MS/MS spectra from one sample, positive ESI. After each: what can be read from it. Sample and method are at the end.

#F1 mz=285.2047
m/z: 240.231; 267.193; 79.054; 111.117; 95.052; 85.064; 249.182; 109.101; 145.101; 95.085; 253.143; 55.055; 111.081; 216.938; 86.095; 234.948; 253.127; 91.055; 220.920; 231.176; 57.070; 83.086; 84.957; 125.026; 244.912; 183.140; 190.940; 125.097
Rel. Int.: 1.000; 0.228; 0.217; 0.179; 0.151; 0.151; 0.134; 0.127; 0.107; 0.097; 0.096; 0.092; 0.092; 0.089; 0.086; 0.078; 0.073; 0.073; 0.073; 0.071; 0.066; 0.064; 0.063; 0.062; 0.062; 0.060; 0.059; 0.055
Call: Neutral losses: H2O to 267.193, 2 H2O to 249.182. Retention 14.0 min.

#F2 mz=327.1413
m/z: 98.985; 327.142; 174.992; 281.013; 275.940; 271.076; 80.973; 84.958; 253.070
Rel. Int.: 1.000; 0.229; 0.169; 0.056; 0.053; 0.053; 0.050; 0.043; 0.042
ann: -; C14H24NaO7+ (precursor); -; -; -; -; -; -; C10H14NaO6+ (C4H10O lost)
Call: [M+Na]+ of C14H24O7; a weak lead is 5-butoxy-3-butoxycarbonyl-3-hydroxy-5-oxopentanoic acid, CCCCOC(=O)CC(O)(CC(=O)O)C(=O)OCCCC or something close to it. Another ion of the same compound would help confirm this. Retention 13.5 min.

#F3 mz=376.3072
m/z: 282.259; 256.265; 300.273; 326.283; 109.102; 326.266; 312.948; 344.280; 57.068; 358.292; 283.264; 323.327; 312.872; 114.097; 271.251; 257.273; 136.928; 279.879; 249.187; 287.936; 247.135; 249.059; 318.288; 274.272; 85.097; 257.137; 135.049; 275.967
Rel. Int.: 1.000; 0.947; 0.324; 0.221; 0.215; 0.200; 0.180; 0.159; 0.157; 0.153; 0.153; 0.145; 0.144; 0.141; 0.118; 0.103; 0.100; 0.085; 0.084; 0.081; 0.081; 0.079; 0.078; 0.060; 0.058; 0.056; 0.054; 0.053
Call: Neutral losses: CH4O to 344.280. Retention 13.8 min.

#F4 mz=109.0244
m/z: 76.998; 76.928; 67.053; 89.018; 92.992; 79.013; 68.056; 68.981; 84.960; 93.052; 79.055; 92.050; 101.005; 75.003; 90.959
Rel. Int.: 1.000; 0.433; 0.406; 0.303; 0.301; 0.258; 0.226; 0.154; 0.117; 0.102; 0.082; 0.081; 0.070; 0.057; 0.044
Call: Neutral losses: HF to 89.018, CH2O to 79.013, CH4O to 76.998. Retention 12.8 min.

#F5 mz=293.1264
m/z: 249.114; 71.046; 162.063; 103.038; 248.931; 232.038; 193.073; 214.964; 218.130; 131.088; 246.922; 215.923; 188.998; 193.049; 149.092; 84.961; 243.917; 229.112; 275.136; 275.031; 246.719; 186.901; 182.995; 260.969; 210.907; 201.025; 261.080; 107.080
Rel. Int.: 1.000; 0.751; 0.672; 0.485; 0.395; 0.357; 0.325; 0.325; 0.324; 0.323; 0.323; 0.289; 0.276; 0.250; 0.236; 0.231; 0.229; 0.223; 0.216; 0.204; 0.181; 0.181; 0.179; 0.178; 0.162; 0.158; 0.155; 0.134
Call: No annotation. Retention 13.0 min.

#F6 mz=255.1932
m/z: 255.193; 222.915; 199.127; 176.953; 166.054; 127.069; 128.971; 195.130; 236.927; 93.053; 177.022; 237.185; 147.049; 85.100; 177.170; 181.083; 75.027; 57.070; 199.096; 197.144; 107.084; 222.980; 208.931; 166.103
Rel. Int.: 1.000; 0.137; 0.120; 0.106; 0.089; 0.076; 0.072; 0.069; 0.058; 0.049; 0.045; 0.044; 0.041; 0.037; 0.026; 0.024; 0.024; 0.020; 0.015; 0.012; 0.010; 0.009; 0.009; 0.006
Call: Not annotated. Retention 13.9 min.

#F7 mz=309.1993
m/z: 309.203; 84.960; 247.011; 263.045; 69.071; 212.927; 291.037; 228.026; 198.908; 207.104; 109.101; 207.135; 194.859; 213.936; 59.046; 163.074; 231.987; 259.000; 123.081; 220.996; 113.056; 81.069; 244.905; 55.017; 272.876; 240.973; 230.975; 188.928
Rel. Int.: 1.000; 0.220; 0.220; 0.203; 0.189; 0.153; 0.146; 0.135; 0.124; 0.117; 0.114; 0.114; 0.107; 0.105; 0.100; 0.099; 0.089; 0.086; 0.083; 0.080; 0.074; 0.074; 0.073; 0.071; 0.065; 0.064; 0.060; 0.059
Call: No confident match or formula. Retention 13.6 min.

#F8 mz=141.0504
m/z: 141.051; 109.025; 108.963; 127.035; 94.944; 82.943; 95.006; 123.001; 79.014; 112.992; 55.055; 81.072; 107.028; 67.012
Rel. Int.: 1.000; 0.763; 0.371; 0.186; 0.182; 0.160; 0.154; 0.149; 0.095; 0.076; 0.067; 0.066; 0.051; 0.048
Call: Neutral losses: CH4O to 109.025. Retention 13.2 min.

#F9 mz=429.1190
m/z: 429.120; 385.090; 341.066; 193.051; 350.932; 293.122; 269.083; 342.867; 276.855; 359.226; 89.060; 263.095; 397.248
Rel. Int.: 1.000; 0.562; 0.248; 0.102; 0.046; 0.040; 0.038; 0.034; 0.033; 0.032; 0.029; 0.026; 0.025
ann: C22H21O9+ (precursor); C20H17O8+ (C2H4O lost); C18H13O7+ (C4H8O2 lost); C10H9O4+; -; -; C16H13O4+; -; -; -; C4H9O2+; -; -
Call: Tentative composition C22H21O9+. Another ion of the same compound would help confirm this. Retention 13.9 min.

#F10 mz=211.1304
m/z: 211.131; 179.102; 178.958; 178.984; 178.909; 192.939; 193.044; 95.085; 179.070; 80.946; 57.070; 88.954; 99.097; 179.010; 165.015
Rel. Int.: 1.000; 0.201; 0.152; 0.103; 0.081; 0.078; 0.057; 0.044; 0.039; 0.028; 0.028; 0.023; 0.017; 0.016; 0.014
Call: Neutral losses: CH4O to 179.102. Retention 12.8 min.

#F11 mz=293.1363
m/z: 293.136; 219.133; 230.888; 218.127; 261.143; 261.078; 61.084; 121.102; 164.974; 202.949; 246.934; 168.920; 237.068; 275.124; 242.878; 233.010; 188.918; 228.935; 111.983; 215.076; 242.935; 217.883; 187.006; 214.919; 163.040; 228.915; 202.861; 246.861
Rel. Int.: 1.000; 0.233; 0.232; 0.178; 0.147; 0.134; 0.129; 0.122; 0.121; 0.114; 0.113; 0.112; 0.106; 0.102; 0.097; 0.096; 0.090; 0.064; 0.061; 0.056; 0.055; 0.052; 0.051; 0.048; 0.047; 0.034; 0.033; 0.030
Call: Neutral losses: H2O to 275.124, C2H2O3 to 219.133. Retention 12.9 min.

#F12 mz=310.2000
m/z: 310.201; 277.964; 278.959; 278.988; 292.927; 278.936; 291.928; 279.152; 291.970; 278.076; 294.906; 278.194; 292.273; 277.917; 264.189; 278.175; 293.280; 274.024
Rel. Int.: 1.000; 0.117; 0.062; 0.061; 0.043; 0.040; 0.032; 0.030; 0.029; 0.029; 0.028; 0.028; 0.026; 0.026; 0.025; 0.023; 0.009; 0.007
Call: Tentative composition C15H29NNaO4+. Another ion of the same compound would help confirm this. Retention 13.3 min.

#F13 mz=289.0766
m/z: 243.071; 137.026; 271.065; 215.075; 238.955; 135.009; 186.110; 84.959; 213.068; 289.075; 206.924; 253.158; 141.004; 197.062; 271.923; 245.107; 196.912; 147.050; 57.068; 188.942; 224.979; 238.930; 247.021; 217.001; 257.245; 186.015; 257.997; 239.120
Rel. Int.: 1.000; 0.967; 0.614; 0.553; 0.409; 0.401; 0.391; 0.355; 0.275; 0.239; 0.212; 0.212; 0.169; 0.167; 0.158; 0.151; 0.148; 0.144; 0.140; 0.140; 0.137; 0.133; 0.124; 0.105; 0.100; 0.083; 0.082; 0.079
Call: Neutral losses: H2O to 271.065, CH2O2 to 243.071, C2H2O3 to 215.075. Retention 13.1 min.

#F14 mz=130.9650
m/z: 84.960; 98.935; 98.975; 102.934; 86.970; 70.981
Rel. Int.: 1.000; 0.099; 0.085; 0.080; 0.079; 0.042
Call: Likely inorganic or metal-containing ion. This scan alone may not settle the call. Retention 13.2 min.

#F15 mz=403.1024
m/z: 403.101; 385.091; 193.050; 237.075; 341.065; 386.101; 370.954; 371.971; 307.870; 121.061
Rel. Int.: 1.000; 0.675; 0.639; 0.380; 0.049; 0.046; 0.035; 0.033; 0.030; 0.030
ann: C20H19O9+ (precursor); C20H17O8+ (H2O lost); C10H9O4+; C12H13O5+; C18H13O7+ (C2H6O2 lost); -; -; -; -; -
Call: [M+H]+ of C20H18O9; best candidate, uncertain: O=C(O)c1ccc(C(=O)OCCOC(=O)c2ccc(C(=O)OCCO)cc2)cc1. Likely class: Benzene and substituted derivatives. Retention 12.8 min.
Structure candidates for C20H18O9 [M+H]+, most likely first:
  O=C(O)c1ccc(C(=O)OCCOC(=O)c2ccc(C(=O)OCCO)cc2)cc1 53%
  O=C(O)c1ccc(C(=O)OCCOCCOC(=O)c2ccc(C(=O)O)cc2)cc1 3%
  not listed 44%

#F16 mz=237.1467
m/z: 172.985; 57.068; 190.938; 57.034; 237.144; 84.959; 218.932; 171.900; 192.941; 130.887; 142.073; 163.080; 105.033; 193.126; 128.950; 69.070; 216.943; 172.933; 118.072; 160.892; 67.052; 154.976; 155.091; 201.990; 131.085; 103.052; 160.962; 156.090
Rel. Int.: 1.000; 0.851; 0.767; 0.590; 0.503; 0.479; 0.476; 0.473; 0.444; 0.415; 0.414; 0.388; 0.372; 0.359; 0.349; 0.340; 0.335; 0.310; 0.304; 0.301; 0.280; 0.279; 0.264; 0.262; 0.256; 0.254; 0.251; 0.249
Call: No annotation. Retention 12.8 min.

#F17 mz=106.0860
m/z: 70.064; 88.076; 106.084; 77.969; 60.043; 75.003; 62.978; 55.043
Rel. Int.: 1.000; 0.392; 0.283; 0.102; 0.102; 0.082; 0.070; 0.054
ann: C4H8N+ (2 H2O lost); C4H10NO+ (H2O lost); -; -; C2H6NO+ (C2H6O lost); -; -; -
Call: Likely Diethanolamine, OCCNCCO (C4H11NO2, [M+H]+). Likely class: Organonitrogen compounds. Retention 13.7 min.
Structure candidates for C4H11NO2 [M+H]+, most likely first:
  Diethanolamine, OCCNCCO 89%
  not listed 11%

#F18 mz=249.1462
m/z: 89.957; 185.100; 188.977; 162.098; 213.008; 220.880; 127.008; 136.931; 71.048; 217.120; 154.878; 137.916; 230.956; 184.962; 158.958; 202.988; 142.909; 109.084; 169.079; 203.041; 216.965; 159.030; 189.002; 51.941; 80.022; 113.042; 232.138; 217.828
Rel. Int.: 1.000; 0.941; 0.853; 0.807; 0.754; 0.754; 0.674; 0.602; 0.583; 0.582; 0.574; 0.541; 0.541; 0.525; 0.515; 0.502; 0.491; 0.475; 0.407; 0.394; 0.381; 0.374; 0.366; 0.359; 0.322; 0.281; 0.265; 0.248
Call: Neutral losses: CH4O to 217.120. Retention 12.9 min.

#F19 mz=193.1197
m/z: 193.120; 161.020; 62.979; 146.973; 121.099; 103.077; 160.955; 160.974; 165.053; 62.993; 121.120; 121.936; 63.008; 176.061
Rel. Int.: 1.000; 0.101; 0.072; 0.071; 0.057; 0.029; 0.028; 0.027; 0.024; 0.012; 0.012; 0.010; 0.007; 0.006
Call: Tentative composition C10H18NaO2+. Another ion of the same compound would help confirm this. Retention 13.1 min.

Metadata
Instrument: 6545 Q-TOF LC/MS
Run type: blank
Data set: Untargeted metabolomics of mice BALF (treatment of ARDS with EVs) (POS mode 1E4 1E3)
